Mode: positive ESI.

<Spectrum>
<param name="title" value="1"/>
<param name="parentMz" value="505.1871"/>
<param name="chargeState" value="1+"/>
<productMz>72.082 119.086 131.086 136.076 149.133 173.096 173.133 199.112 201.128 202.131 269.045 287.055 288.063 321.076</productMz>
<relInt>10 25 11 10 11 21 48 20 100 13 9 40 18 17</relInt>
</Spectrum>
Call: Fragments with one fitting formula: 149.133 C11H17+, 131.086 C10H11+, 119.086 C9H11+, 72.082 C4H10N+. RT = 2005 s

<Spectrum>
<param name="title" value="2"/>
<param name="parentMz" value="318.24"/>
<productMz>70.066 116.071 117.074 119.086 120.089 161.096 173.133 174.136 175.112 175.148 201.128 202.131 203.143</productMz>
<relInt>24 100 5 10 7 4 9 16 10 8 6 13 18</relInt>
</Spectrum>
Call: Fragments with one fitting formula: 116.071 C5H10NO2+, 70.066 C4H8N+. Possible markers: 70.066 (proline immonium). RT = 2009 s

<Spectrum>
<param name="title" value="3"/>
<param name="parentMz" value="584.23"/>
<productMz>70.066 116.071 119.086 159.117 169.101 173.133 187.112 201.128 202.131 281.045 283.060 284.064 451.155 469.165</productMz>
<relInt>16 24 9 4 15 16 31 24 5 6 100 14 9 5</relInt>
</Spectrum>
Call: Fragments with one fitting formula: 169.101 C13H13+, 119.086 C9H11+, 116.071 C5H10NO2+, 70.066 C4H8N+. Possible markers: 70.066 (proline immonium). RT = 2007 s

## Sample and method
Species: Aspergillus aculeatus
Acquired on: Q Exactive
Dataset: FAC-MS A terreus
Tags: FAC-MS
